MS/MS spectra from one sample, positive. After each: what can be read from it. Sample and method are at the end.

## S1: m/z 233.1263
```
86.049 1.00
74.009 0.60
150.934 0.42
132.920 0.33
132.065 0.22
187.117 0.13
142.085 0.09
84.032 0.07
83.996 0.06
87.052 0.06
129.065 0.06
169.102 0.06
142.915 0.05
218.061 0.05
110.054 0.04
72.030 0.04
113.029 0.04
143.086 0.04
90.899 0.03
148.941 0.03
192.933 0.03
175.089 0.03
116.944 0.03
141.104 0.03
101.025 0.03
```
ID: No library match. No formula scored well. Observed at 0.5 min.

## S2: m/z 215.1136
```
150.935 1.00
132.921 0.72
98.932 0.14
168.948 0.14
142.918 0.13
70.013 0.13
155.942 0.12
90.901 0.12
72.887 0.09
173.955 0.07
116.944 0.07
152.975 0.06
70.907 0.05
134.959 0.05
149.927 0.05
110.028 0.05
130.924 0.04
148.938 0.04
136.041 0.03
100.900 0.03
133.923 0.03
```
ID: Likely inorganic or metal-containing ion. Confidence 0.80. Observed at 1.1 min.

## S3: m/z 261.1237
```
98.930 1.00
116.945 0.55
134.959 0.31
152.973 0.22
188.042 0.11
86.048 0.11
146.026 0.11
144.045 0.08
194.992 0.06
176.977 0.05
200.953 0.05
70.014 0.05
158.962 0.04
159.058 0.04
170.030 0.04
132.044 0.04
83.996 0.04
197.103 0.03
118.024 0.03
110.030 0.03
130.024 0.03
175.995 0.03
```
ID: Tentative composition C14H17N2O3+. Another ion of the same compound would help confirm this. Much of the strong signal is not assigned to this ion. Observed at 1.5 min.

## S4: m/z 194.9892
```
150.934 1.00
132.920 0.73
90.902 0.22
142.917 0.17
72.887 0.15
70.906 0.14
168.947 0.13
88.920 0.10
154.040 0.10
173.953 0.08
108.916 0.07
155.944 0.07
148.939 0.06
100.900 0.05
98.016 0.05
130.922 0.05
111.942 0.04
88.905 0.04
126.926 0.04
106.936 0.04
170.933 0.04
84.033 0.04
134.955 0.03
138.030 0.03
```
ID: Likely inorganic or metal-containing ion. Confidence 0.80. Observed at 1.6 min.

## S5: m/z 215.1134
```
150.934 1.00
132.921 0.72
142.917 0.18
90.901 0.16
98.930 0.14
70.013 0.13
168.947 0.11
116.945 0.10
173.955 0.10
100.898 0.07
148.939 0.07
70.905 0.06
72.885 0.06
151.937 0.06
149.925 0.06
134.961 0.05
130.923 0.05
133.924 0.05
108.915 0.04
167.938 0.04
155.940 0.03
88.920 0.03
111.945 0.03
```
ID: Likely inorganic or metal-containing ion. Confidence 0.80. Observed at 1.7 min.

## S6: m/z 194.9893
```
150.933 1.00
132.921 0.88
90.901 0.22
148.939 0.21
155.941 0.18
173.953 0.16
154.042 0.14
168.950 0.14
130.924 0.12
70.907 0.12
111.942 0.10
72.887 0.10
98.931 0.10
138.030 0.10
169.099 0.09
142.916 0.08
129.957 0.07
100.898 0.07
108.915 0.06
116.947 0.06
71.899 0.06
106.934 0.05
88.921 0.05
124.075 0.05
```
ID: Likely inorganic or metal-containing ion. Confidence 0.80. Observed at 2.1 min.

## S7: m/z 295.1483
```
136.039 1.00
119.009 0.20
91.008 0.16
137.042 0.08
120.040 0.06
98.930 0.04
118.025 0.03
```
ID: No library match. Ranked ion formulas (unconfirmed): C15H23N2O2S+ (53% of fragment height). Observed at 2.2 min.

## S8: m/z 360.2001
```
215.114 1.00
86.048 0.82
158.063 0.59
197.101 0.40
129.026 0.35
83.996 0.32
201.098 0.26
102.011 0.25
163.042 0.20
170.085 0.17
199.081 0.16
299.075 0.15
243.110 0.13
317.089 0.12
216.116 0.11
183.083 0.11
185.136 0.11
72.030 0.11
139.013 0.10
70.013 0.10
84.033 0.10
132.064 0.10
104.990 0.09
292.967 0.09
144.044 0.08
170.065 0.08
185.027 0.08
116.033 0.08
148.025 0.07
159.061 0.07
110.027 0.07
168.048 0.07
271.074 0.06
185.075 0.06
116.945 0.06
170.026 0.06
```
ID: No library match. No formula scored well. Small ions: 139.013 C5H3N2O3+. Observed at 2.4 min.

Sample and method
Acquired on: impact HD
Run type: medium control
Medium: DSMZ medium 830
Extract: water
Setting: growth temperature 28 C
Study: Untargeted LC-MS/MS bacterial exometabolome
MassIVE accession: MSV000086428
